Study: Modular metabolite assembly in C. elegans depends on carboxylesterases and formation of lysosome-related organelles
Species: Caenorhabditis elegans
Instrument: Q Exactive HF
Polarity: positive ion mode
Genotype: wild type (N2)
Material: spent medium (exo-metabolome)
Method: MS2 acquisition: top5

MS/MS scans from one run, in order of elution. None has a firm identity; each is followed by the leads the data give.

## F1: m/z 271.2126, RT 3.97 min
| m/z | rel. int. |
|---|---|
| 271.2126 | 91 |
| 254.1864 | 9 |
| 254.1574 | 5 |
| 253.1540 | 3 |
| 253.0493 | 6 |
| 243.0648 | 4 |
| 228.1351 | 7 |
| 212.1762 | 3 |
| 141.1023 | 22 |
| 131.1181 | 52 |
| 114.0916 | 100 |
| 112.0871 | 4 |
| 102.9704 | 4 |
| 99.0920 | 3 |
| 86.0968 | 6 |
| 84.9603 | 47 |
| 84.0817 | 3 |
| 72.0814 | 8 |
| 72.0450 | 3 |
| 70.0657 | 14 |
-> Ion C13H27N4O2+, likely [M+H]+ of C13H26N4O2; structure open. (p = 0.73).
Peak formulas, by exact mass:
70.0657 = C4H8N+
72.0814 = C4H10N+
86.0968 = C5H12N+
114.0916 = C6H12NO+
131.1181 = C6H15N2O+
141.1023 = C7H13N2O+
254.1864 = C13H24N3O2+ (loss of NH3)
271.2126 = C13H27N4O2+ (precursor)

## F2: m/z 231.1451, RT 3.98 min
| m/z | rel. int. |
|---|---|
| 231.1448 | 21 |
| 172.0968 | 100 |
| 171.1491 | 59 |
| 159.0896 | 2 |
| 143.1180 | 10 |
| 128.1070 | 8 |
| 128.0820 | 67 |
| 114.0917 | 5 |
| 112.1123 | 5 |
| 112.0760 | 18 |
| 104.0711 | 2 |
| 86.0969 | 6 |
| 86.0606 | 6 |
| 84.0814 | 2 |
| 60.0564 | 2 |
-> By mass alone: 143.1180 C7H15N2O+, 128.1070 C7H14NO+, 128.0820 C5H10N3O+, 112.0760 C6H10NO+, 86.0969 C5H12N+, 86.0606 C4H8NO+.

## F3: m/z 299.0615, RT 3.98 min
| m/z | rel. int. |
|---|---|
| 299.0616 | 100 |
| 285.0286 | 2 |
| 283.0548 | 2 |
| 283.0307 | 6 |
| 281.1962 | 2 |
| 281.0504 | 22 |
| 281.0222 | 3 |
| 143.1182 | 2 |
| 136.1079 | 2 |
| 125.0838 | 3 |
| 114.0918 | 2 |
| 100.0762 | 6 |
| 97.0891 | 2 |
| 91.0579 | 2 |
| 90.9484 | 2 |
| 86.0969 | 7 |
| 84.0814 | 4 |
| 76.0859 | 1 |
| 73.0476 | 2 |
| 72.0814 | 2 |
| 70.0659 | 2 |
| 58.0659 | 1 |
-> By mass alone: 86.0969 C5H12N+, 84.0814 C5H10N+, 72.0814 C4H10N+. Possible markers: 86.0969 (leucine or isoleucine immonium), 84.0814 (lysine or pipecolate immonium).

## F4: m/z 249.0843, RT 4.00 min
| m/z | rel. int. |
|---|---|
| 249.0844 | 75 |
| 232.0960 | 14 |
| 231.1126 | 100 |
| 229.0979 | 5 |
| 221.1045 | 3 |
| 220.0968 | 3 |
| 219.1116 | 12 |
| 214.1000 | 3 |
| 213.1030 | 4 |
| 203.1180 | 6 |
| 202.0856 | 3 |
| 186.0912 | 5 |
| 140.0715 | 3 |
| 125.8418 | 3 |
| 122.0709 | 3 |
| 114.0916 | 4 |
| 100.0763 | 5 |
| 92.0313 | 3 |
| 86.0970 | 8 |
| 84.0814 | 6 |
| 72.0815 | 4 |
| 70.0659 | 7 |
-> Ion formula C10H14N2NaO4+; adduct and structure open. This ion alone may not settle the call.

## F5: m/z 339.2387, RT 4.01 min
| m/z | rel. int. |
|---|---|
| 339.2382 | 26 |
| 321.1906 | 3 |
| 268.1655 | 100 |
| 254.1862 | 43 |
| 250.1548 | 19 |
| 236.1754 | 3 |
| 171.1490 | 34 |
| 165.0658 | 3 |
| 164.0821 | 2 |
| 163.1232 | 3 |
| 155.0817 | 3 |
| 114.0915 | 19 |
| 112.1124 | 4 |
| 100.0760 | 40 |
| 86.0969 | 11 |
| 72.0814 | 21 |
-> Best ion formula, uncertain: C17H31N4O3+. (p = 0.64).
Peak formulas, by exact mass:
72.0814 = C4H10N+
86.0969 = C5H12N+
100.0760 = C5H10NO+
114.0915 = C6H12NO+
171.1490 = C9H19N2O+
250.1548 = C13H20N3O2+ (loss of C4H11NO)
254.1862 = C13H24N3O2+ (loss of C4H7NO)
268.1655 = C13H22N3O3+ (loss of C4H9N)
339.2382 = C17H31N4O3+ (precursor)

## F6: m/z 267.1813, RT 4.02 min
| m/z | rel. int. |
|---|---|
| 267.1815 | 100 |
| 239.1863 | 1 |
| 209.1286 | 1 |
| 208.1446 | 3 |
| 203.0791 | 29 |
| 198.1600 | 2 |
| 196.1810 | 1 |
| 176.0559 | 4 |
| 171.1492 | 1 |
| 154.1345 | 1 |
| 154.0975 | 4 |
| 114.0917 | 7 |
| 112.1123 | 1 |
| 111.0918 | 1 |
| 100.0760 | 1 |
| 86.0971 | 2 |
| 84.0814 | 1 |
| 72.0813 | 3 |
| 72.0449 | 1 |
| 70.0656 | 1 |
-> By mass alone: 154.0975 C7H12N3O+, 114.0917 C6H12NO+, 86.0971 C5H12N+, 72.0813 C4H10N+.

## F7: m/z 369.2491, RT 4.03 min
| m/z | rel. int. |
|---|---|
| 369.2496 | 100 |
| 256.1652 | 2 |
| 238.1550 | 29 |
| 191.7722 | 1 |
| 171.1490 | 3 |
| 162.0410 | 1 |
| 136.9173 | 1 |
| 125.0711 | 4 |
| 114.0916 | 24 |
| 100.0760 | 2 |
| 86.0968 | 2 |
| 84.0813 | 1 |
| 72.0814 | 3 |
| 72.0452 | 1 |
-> Best ion formula, uncertain: C18H33N4O4+. (p = 0.71).
Peak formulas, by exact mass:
72.0452 = C3H6NO+
72.0814 = C4H10N+
84.0813 = C5H10N+
86.0968 = C5H12N+
100.0760 = C5H10NO+
114.0916 = C6H12NO+
125.0711 = C6H9N2O+
171.1490 = C9H19N2O+
238.1550 = C12H20N3O2+
369.2496 = C18H33N4O4+ (precursor)

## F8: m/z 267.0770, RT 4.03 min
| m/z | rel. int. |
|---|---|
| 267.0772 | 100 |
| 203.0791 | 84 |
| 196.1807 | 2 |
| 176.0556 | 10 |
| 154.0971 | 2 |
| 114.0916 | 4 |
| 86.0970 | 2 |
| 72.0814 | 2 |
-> Tentatively Cyclo(L-Pro-OMet), C[S+]([O-])CCC1NC(=O)C2CCCN2C1=O or a related isomer (C10H16N2O3S, [M+Na]+). Likely class: Carboxylic acids and derivatives. This ion alone may not settle the call. (p = 0.51).
Peak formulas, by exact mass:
114.0916 = C6H12NO+
176.0556 = C7H9N2NaO2+•
203.0791 = C9H12N2NaO2+ (loss of CH4OS)
267.0772 = C10H16N2NaO3S+ (precursor)

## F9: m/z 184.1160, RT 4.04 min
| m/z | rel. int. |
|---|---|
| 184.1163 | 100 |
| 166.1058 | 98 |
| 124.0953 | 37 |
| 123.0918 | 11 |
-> Losses from the precursor: H2O to 166.1058, C2H4O2 to 124.0953.

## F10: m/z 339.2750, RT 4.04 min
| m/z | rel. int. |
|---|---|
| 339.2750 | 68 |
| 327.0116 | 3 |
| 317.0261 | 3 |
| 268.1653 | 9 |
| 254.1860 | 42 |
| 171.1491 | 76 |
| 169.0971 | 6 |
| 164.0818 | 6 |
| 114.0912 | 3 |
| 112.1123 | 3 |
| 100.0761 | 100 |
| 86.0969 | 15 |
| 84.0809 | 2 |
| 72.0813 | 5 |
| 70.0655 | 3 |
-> Best ion formula, uncertain: C18H35N4O2+. This ion alone may not settle the call. (p = 0.57).
Peak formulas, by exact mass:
72.0813 = C4H10N+
86.0969 = C5H12N+
100.0761 = C5H10NO+
164.0818 = C8H10N3O+
169.0971 = C8H13N2O2+
171.1491 = C9H19N2O+
339.2750 = C18H35N4O2+ (precursor)

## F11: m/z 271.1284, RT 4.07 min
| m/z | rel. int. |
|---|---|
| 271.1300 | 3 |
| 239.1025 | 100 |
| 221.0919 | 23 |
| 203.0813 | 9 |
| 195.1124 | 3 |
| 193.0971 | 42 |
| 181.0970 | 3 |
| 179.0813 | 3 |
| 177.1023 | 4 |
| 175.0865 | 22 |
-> Ion C12H19N2O5+, likely [M+H]+ of C12H18N2O5; structure open. (p = 0.87).
Peak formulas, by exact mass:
175.0865 = C10H11N2O+ (loss of C2H8O4)
193.0971 = C10H13N2O2+ (loss of C2H6O3)
203.0813 = C11H11N2O2+ (loss of CH8O3)
221.0919 = C11H13N2O3+ (loss of CH6O2)
239.1025 = C11H15N2O4+ (loss of CH4O)
271.1300 = C12H19N2O5+ (precursor)

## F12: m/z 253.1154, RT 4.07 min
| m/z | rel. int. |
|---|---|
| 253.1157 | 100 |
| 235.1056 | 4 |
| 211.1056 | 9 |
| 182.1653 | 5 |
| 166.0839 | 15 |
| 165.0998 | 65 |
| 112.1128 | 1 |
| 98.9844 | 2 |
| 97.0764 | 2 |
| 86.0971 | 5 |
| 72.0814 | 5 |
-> Likely N,N'-Diacetyl-lysine, CC(=O)NCCCCC(NC(C)=O)C(=O)O (C10H18N2O4, [M+Na]+). Likely class: Carboxylic acids and derivatives. (p = 0.79).
Structure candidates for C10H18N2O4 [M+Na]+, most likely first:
0.79 N,N'-Diacetyl-lysine, CC(=O)NCCCCC(NC(C)=O)C(=O)O
0.21 something else
Peak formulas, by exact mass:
72.0814 = C4H10N+
86.0971 = C5H12N+
165.0998 = C7H14N2NaO+ (loss of C3H4O3)
166.0839 = C7H13NNaO2+ (loss of C3H5NO2)
211.1056 = C8H16N2NaO3+ (loss of C2H2O)
235.1056 = C10H16N2NaO3+ (loss of H2O)
253.1157 = C10H18N2NaO4+ (precursor)

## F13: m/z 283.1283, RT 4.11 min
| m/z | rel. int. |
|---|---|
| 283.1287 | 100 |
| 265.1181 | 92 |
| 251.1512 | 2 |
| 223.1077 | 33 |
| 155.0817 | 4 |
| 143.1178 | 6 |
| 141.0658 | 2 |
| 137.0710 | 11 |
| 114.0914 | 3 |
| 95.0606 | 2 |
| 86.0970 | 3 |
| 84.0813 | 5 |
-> Ion C13H19N2O5+, likely [M+H]+ of C13H18N2O5; structure open. (p = 0.79).
Peak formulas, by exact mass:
84.0813 = C5H10N+
137.0710 = C7H9N2O+
143.1178 = C7H15N2O+
155.0817 = C7H11N2O2+
223.1077 = C11H15N2O3+ (loss of C2H4O2)
265.1181 = C13H17N2O4+ (loss of H2O)
283.1287 = C13H19N2O5+ (precursor)

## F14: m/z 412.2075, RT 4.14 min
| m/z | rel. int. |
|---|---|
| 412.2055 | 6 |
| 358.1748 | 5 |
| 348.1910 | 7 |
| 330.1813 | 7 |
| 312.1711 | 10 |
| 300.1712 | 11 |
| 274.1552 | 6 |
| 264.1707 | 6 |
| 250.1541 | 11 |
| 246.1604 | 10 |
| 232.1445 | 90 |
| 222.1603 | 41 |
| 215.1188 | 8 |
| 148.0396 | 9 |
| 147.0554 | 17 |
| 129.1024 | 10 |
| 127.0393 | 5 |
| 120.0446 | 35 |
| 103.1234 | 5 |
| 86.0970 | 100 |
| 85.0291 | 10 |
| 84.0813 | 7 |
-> Best ion formula, uncertain: C19H30N3O7+. (p = 0.51).
Peak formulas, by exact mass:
84.0813 = C5H10N+
85.0291 = C4H5O2+
86.0970 = C5H12N+
103.1234 = C5H15N2+
120.0446 = C7H6NO+
127.0393 = C6H7O3+
129.1024 = C6H13N2O+
147.0554 = C8H7N2O+
148.0396 = C8H6NO2+
215.1188 = C13H15N2O+
222.1603 = C12H20N3O+
232.1445 = C13H18N3O+
246.1604 = C14H20N3O+
264.1707 = C14H22N3O2+
274.1552 = C15H20N3O2+
300.1712 = C17H22N3O2+
312.1711 = C18H22N3O2+
330.1813 = C18H24N3O3+ (loss of CH6O4)
412.2055 = C19H30N3O7+ (precursor)

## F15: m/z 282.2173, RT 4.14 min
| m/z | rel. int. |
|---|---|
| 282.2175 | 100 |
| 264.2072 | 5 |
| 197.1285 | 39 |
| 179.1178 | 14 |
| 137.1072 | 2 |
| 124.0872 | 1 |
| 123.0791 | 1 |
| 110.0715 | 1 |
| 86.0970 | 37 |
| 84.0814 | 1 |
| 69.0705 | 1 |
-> Ion C15H28N3O2+, likely [M+H]+ of C15H27N3O2; structure open. (p = 0.83).
Structure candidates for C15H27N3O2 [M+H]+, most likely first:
0.12 CC1NC(=O)NC1CCCCCC(=O)N1CCCCC1 (in silico)
0.88 something else
Peak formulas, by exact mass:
86.0970 = C5H12N+
137.1072 = C8H13N2+
179.1178 = C10H15N2O+
197.1285 = C10H17N2O2+ (loss of C5H11N)
264.2072 = C15H26N3O+ (loss of H2O)
282.2175 = C15H28N3O2+ (precursor)

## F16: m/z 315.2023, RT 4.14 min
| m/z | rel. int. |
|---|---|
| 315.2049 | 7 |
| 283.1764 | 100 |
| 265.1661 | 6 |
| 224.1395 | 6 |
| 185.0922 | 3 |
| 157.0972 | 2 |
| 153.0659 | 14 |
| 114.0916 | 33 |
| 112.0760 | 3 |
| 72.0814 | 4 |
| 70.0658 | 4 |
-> Best ion formula, uncertain: C14H27N4O4+. (p = 0.51).
Peak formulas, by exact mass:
114.0916 = C6H12NO+
153.0659 = C7H9N2O2+
224.1395 = C11H18N3O2+ (loss of C3H9NO2)
265.1661 = C13H21N4O2+ (loss of CH6O2)
283.1764 = C13H23N4O3+ (loss of CH4O)
315.2049 = C14H27N4O4+ (precursor)

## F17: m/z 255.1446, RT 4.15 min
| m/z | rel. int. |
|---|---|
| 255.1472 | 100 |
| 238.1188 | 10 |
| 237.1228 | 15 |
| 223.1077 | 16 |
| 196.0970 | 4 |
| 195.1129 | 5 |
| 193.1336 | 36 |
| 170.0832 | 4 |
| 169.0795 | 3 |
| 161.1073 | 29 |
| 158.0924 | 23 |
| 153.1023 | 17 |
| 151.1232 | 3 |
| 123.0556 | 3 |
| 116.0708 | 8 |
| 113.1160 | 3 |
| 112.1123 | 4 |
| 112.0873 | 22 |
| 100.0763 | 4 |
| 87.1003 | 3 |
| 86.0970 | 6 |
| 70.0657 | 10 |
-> Ion C11H19N4O3+, likely [M+H]+ of C11H18N4O3; structure open. Likely class: Carboxylic acids and derivatives. (p = 0.90).
Peak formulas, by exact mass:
70.0657 = C4H8N+
86.0970 = C5H12N+
100.0763 = C5H10NO+
112.0873 = C5H10N3+
112.1123 = C7H14N+
116.0708 = C5H10NO2+
123.0556 = C6H7N2O+
151.1232 = C9H15N2+
153.1023 = C8H13N2O+
158.0924 = C6H12N3O2+ (loss of C5H7NO)
161.1073 = C10H13N2+ (loss of CH6N2O3)
195.1129 = C10H15N2O2+ (loss of CH4N2O)
196.0970 = C10H14NO3+ (loss of CH5N3)
238.1188 = C11H16N3O3+ (loss of NH3)
255.1472 = C11H19N4O3+ (precursor)

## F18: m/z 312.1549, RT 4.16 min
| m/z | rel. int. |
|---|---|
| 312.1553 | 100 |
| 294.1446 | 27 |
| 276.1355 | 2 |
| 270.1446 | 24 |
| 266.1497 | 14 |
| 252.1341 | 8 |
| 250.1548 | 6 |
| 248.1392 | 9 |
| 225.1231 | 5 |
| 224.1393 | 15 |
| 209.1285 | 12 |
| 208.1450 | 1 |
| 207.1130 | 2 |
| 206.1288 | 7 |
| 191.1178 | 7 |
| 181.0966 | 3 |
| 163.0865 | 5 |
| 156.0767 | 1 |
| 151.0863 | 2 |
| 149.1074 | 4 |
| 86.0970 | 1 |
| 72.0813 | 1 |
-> Ion C14H22N3O5+, likely [M+H]+ of C14H21N3O5; structure open. Likely class: Carboxylic acids and derivatives. (p = 0.85).
Peak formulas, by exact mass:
86.0970 = C5H12N+
149.1074 = C9H13N2+
151.0863 = C8H11N2O+
156.0767 = C6H10N3O2+
163.0865 = C9H11N2O+
191.1178 = C11H15N2O+
206.1288 = C11H16N3O+
207.1130 = C11H15N2O2+
208.1450 = C11H18N3O+
209.1285 = C11H17N2O2+
224.1393 = C11H18N3O2+ (loss of C3H4O3)
225.1231 = C11H17N2O3+ (loss of C3H5NO2)
248.1392 = C13H18N3O2+ (loss of CH2O2 + H2O)
250.1548 = C13H20N3O2+ (loss of CH2O3)
252.1341 = C12H18N3O3+ (loss of C2H4O2)
276.1355 = C14H18N3O3+ (loss of 2 H2O)
312.1553 = C14H22N3O5+ (precursor)

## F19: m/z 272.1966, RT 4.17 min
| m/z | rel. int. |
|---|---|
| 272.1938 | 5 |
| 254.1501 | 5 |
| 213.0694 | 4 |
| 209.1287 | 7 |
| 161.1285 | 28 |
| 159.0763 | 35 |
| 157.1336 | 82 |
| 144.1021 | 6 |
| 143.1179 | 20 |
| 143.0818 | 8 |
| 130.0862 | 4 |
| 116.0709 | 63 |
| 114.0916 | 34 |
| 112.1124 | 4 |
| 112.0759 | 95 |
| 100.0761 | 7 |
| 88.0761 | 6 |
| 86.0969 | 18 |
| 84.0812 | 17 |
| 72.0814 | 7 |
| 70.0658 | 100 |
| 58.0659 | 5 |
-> Best ion formula, uncertain: C13H26N3O3+. This ion alone may not settle the call. (p = 0.75).
Peak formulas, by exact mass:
58.0659 = C3H8N+
70.0658 = C4H8N+
72.0814 = C4H10N+
84.0812 = C5H10N+
86.0969 = C5H12N+
88.0761 = C4H10NO+
100.0761 = C5H10NO+
112.0759 = C6H10NO+
112.1124 = C7H14N+
114.0916 = C6H12NO+
116.0709 = C5H10NO2+
130.0862 = C6H12NO2+
143.0818 = C6H11N2O2+
143.1179 = C7H15N2O+
144.1021 = C7H14NO2+
157.1336 = C8H17N2O+
159.0763 = C6H11N2O3+
161.1285 = C7H17N2O2+
209.1287 = C11H17N2O2+ (loss of C2H9NO)

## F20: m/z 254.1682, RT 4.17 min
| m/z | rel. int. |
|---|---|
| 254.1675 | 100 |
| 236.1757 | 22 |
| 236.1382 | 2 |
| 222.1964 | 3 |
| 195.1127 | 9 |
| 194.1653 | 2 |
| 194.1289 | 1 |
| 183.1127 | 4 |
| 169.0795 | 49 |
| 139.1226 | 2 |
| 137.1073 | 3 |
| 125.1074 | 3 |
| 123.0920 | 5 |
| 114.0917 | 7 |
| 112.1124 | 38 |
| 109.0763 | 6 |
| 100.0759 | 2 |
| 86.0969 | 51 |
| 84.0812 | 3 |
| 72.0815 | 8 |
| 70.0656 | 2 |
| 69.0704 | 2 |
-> Ranked ion formulas (unconfirmed): C13H24N3S+, score 0.59. The first would be C13H23N3S as [M+H]+. Assuming C13H24N3S+: fragment formulas: 222.1964 C13H24N3+, 169.0795 C8H13N2S+, 137.1073 C8H13N2+, 125.1074 C7H13N2+, 123.0920 C7H11N2+, 112.1124 C7H14N+, 109.0763 C6H9N2+, 86.0969 C5H12N+, 84.0812 C5H10N+, 72.0815 C4H10N+, 70.0656 C4H8N+.

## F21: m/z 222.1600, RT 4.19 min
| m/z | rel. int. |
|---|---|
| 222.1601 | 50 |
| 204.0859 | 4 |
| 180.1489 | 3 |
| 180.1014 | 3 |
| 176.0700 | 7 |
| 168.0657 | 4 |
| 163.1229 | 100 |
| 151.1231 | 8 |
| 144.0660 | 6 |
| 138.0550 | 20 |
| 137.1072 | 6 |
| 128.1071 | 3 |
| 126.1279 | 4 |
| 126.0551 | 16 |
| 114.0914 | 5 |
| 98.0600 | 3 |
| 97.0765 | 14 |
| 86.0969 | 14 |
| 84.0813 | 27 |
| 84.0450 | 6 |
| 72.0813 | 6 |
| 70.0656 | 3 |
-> Best ion formula, uncertain: C12H20N3O+. (p = 0.82).
Peak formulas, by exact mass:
72.0813 = C4H10N+
84.0450 = C4H6NO+
84.0813 = C5H10N+
86.0969 = C5H12N+
97.0765 = C5H9N2+
114.0914 = C6H12NO+
137.1072 = C8H13N2+ (loss of C4H7NO)
151.1231 = C9H15N2+ (loss of C3H5NO)
163.1229 = C10H15N2+ (loss of C2H5NO)
222.1601 = C12H20N3O+ (precursor)

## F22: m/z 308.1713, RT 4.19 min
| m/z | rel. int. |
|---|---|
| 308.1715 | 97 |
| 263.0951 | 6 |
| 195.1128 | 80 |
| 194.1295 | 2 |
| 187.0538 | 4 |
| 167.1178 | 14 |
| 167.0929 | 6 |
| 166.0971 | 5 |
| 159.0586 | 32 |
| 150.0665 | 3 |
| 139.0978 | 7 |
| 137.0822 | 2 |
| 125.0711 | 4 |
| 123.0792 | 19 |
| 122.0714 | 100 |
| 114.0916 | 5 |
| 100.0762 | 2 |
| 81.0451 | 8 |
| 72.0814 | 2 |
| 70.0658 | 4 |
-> Ion C14H22N5O3+, likely [M+H]+ of C14H21N5O3; structure open. A better scan would help confirm this. (p = 0.75).
Peak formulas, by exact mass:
81.0451 = C4H5N2+
114.0916 = C6H12NO+
122.0714 = C6H8N3+
123.0792 = C6H9N3+•
139.0978 = C6H11N4+
166.0971 = C8H12N3O+
167.0929 = C7H11N4O+
167.1178 = C9H15N2O+
195.1128 = C10H15N2O2+
308.1715 = C14H22N5O3+ (precursor)
